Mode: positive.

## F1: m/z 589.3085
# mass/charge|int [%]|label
464.219|100|
465.223|65|C28H33O6+
466.228|20|
589.302|19|C33H41N4O6+ precursor
348.209|15|
421.232|15|
406.217|11|
462.199|8|C26H28N3O5+
405.206|7|
349.213|7|
299.138|7|
333.182|6|
392.196|6|
422.234|6|
407.211|6|
463.208|5|C28H31O6+
448.219|5|C26H30N3O4+
447.217|4|C28H31O5+
Call: Best ion formula, uncertain: C33H41N4O6+. Likely class: Tetrapyrroles and derivatives. This scan alone may not settle the call. Eluted at 4.8 min.

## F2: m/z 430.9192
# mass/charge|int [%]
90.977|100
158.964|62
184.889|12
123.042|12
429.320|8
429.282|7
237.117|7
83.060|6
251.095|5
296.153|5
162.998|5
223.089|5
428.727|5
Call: Reads as salt cluster ion (C6H6O12Na7+). Eluted at 10.7 min.

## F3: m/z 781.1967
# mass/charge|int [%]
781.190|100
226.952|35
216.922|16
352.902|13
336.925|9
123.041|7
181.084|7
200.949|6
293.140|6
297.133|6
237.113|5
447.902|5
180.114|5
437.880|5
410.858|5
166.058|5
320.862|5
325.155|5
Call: Likely siloxane background ion. This scan alone may not settle the call. Eluted at 10.7 min.

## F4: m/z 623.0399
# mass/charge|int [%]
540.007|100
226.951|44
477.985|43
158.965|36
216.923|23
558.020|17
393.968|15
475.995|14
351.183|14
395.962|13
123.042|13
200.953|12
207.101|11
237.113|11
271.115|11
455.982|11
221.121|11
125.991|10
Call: Likely inorganic or metal-containing ion. This scan alone may not settle the call. Eluted at 10.6 min.

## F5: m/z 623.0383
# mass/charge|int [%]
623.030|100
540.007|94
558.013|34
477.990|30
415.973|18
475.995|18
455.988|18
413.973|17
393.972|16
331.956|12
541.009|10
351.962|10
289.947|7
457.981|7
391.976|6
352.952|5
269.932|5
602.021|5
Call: Likely inorganic or metal-containing ion. This scan alone may not settle the call. Eluted at 9.0 min.

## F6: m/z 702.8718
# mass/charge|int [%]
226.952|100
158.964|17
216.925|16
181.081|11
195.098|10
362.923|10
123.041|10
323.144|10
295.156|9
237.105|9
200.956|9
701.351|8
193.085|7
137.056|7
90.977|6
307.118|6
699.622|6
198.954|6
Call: Reads as salt cluster ion (C10O10F15Na6+). This scan alone may not settle the call. Eluted at 10.8 min.

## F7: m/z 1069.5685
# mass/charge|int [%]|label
423.363|100|C30H47O+
567.403|29|
424.368|26|
405.356|25|C23H49O5+
568.408|25|
145.050|24|C6H9O4+
581.376|14|
147.064|12|C6H11O4+
129.055|11|C6H9O3+
441.382|9|
585.405|9|
127.037|9|C6H7O3+
205.194|9|C15H25+
599.395|8|
725.435|8|C35H65O15+
731.472|8|
743.438|8|
726.419|7|
Call: Tentatively Soyasaponin bg, CC1=C(O)C(=O)CC(OC2CC(C)(C)CC3C4=CCC5C6(C)CCC(OC7OC(C(=O)O)C(O)C(O)C7OC7OC(CO)C(O)C(O)C7OC7OC(C)C(O)C(O)C7O)C(C)(CO)C6CCC5(C)C4(C)CCC23C)O1 or a related isomer (C54H84O21, [M+H]+). This scan alone may not settle the call. Eluted at 5.8 min.
Structure candidates for C54H84O21 [M+H]+, most likely first: Soyasaponin bg, CC1=C(O)C(=O)CC(OC2CC(C)(C)CC3C4=CCC5C6(C)CCC(OC7OC(C(=O)O)C(O)C(O)C7OC7OC(CO)C(O)C(O)C7OC7OC(C)C(O)C(O)C7O)C(C)(CO)C6CCC5(C)C4(C)CCC23C)O1 (0.62); none of these (0.38)

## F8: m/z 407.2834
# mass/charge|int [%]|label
243.138|100|
307.241|100|C23H31+
353.247|93|C24H33O2+ (loss of 3 H2O)
213.163|80|C16H21+
335.236|61|C24H31O+ (loss of H8O4)
197.131|56|C15H17+
199.149|50|C15H19+
145.101|33|C11H13+
147.117|31|C11H15+
211.148|25|C16H19+
183.117|25|C14H15+
354.254|25|
225.165|24|
107.085|24|C8H11+
371.256|24|C24H35O3+ (loss of 2 H2O)
171.118|23|C13H15+
161.132|22|C12H17+
95.086|22|C7H11+
Call: Likely 3-alpha-7-beta-12-keto, CC(CCC(=O)O)C1CCC2C3C(O)CC4CC(O)CCC4(C)C3CC(=O)C12C (C24H38O5, [M+H]+). Likely class: Steroids and steroid derivatives. Eluted at 5.2 min.
Structure candidates for C24H38O5 [M+H]+, most likely first: 3-alpha-7-beta-12-keto, CC(CCC(=O)O)C1CCC2C3C(O)CC4CC(O)CCC4(C)C3CC(=O)C12C (0.70); CC(CCC(=O)O)C1CC(=O)C2C3CCC4CC(O)CCC4(C)C3CC(O)C12C (0.03); none of these (0.27)

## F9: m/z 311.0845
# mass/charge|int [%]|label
156.076|100|C6H10N3O2+
108.044|67|C6H6NO+
92.050|56|C6H6N+
156.011|27|C6H6NO2S+
154.061|18|C6H8N3O2+
173.059|14|
141.054|10|C7H9O3+
157.078|8|
127.049|7|C5H7N2O2+
109.047|6|
80.050|5|C5H6N+
218.024|5|
245.103|5|C12H13N4O2+ (loss of H2O2S)
99.054|5|C4H7N2O+
155.069|4|
93.054|4|
65.038|4|C5H5+
311.080|4|C12H15N4O4S+ precursor
Call: Tentatively Sulfadimethoxine, COc1cc(NS(=O)(=O)c2ccc(N)cc2)nc(OC)n1 (C12H14N4O4S, [M+H]+). Likely class: Benzene and substituted derivatives. This scan alone may not settle the call. Eluted at 4.4 min.
Structure candidates for C12H14N4O4S [M+H]+, most likely first: Sulfadimethoxine, COc1cc(NS(=O)(=O)c2ccc(N)cc2)nc(OC)n1 (0.67); Sulfadoxine, COc1ncnc(NS(=O)(=O)c2ccc(N)cc2)c1OC (0.07); sulphamoprine, COc1cc(OC)nc(NS(=O)(=O)c2ccc(N)cc2)n1 (0.05); none of these (0.21)

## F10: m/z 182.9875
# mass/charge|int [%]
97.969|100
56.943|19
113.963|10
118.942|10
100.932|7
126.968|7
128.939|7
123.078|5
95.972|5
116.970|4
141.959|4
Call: Likely inorganic or metal-containing ion. Eluted at 1.6 min.

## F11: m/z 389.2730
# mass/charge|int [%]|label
353.247|100|C24H33O2+ (loss of 2 H2O)
335.236|96|C24H31O+ (loss of 3 H2O)
157.102|84|C12H13+
145.102|83|C11H13+
143.085|83|C11H11+
159.116|67|C12H15+
197.133|61|C15H17+
105.070|56|C8H9+
119.085|54|C9H11+
93.071|53|C7H9+
209.134|53|C16H17+
183.116|51|C14H15+
133.101|50|C10H13+
171.117|49|C13H15+
175.111|48|C12H15O+
227.141|46|C16H19O+
243.136|45|C16H19O2+
169.102|45|C13H13+
Call: Likely 7-Ketodeoxycholic acid, CC(CCC(=O)O)C1CCC2C3C(=O)CC4CC(O)CCC4(C)C3CC(O)C12C (C24H38O5, [M+H-H2O]+). Likely class: Steroids and steroid derivatives. Eluted at 5.1 min.
Structure candidates, most likely first: 7-Ketodeoxycholic acid, CC(CCC(=O)O)C1CCC2C3C(=O)CC4CC(O)CCC4(C)C3CC(O)C12C as [M+H-H2O]+ (0.72); 9(11),(5beta)-Cholenic acid-3alpha-ol-12-one, CC(CCC(=O)O)C1CCC2C3CCC4CC(O)CCC4(C)C3=CC(=O)C12C as [M+H]+ (0.04); none of these (0.24)

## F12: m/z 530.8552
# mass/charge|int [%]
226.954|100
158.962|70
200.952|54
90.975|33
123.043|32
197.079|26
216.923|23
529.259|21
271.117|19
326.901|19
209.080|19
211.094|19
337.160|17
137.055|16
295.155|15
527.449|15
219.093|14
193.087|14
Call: Likely inorganic or metal-containing ion. This scan alone may not settle the call. Eluted at 10.7 min.

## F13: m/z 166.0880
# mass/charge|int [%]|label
103.054|100|C8H7+ (loss of CH5NO2)
77.039|39|C6H5+ (loss of C3H7NO2)
120.080|35|C8H10N+ (loss of CH2O2)
91.054|28|C7H7+ (loss of C2H5NO2)
105.045|16|
104.057|12|
79.054|11|C6H7+ (loss of C3H5NO2)
93.069|10|C7H9+ (loss of C2H3NO2)
78.043|6|
102.046|6|
106.049|5|
84.960|5|
118.065|5|C8H8N+ (loss of CH4O2)
Call: Tentatively Phenylalanine, NC(Cc1ccccc1)C(=O)O (C9H11NO2, [M+H]+). Eluted at 1.0 min.
Structure candidates for C9H11NO2 [M+H]+, most likely first: Phenylalanine, NC(Cc1ccccc1)C(=O)O (0.67); none of these (0.33)

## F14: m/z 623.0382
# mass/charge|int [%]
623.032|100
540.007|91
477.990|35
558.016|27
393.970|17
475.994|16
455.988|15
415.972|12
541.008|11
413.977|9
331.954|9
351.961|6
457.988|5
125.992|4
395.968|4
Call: Likely inorganic or metal-containing ion. This scan alone may not settle the call. Eluted at 0.6 min.

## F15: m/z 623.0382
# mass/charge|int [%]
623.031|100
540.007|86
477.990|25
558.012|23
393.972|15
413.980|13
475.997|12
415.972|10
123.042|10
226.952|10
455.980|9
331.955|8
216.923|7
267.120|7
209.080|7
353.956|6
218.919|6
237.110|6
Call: Likely inorganic or metal-containing ion. This scan alone may not settle the call. Eluted at 10.0 min.

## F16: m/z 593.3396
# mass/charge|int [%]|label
180.102|100|C10H14NO2+
303.170|65|
304.175|13|
181.106|12|
343.165|11|
468.246|10|C26H34N3O5+
344.171|8|
124.075|5|C7H10NO+
469.253|5|
345.178|4|
440.359|3|
422.357|3|
149.133|2|
Call: Best ion formula, uncertain: C33H45N4O6+. This scan alone may not settle the call. Eluted at 5.7 min.
Structure candidates for C33H44N4O6 [M+H]+, most likely first: Urobilinogen, CCC1=C(C)C(Cc2[nH]c(Cc3[nH]c(CC4NC(=O)C(C)=C4CC)c(C)c3CCC(=O)O)c(CCC(=O)O)c2C)NC1=O (0.43); CCC1=C(C)C(Cc2[nH]c(Cc3[nH]c(CC4NC(=O)C(CC)=C4C)c(C)c3CCC(=O)O)c(CCC(=O)O)c2C)NC1=O (0.04); none of these (0.53)

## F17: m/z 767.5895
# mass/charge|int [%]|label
357.278|100|C24H37O2+
358.282|28|
441.373|26|C30H49O2+
423.367|24|C30H47O+
340.268|12|
243.211|11|C18H27+
201.165|9|C15H21+
339.280|7|
141.019|6|C6H5O4+
149.134|6|C11H17+
195.138|6|C12H19O2+
322.265|6|
175.152|6|
123.043|6|
233.188|6|C16H25O+
297.258|5|C22H33+
424.360|5|
163.146|5|
Call: Best ion formula, uncertain: C48H79O7+. Likely class: Steroids and steroid derivatives. Eluted at 5.6 min.

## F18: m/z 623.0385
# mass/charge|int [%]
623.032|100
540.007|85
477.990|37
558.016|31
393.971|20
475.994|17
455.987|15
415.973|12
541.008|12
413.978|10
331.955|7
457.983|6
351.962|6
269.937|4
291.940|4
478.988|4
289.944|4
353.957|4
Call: Likely inorganic or metal-containing ion. This scan alone may not settle the call. Eluted at 1.1 min.

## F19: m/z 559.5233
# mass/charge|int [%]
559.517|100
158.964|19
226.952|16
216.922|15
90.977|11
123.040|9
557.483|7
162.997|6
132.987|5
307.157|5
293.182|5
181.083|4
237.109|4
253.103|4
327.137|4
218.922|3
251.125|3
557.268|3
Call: Likely inorganic or metal-containing ion. This scan alone may not settle the call. Eluted at 10.9 min.

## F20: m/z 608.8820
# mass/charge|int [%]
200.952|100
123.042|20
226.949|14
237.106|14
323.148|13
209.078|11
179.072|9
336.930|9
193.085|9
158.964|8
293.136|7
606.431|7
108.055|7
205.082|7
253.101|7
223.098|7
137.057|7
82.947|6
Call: Likely inorganic or metal-containing ion. This scan alone may not settle the call. Eluted at 10.7 min.

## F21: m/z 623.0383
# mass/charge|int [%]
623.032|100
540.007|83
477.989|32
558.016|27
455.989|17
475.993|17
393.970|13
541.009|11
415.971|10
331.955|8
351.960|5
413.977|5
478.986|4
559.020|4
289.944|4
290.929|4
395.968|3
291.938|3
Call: Likely inorganic or metal-containing ion. This scan alone may not settle the call. Eluted at 1.6 min.

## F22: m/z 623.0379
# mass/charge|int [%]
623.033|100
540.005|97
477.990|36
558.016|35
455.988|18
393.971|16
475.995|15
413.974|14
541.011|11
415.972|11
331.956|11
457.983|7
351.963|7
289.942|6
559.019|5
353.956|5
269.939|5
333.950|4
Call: Likely inorganic or metal-containing ion. This scan alone may not settle the call. Eluted at 6.9 min.

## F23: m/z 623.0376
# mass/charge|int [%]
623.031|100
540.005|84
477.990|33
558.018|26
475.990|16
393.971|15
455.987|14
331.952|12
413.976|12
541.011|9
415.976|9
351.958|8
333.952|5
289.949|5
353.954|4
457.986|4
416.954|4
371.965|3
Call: Likely inorganic or metal-containing ion. This scan alone may not settle the call. Eluted at 8.4 min.

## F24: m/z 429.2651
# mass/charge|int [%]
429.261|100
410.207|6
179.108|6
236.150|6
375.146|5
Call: Best ion formula, uncertain: C24H38NaO5+. This scan alone may not settle the call. Eluted at 5.1 min.

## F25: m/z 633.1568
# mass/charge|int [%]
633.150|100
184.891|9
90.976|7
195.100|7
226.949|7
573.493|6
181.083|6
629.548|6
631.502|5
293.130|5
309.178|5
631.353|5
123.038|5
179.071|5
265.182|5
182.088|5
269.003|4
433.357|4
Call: Likely siloxane background ion. This scan alone may not settle the call. Eluted at 9.4 min.

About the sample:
Organism: Homo sapiens
MS platform: maXis
Preparation in this study: Stool extracted overnight at 4 C in 70% methanol with sulfamethoxazole standard, diluted 1:4; Kinetex C18 UPLC, Bruker maxis qTOF, positive mode, data-dependent MS2.
Sample: material: feces; clinical group: Crohn's disease
Data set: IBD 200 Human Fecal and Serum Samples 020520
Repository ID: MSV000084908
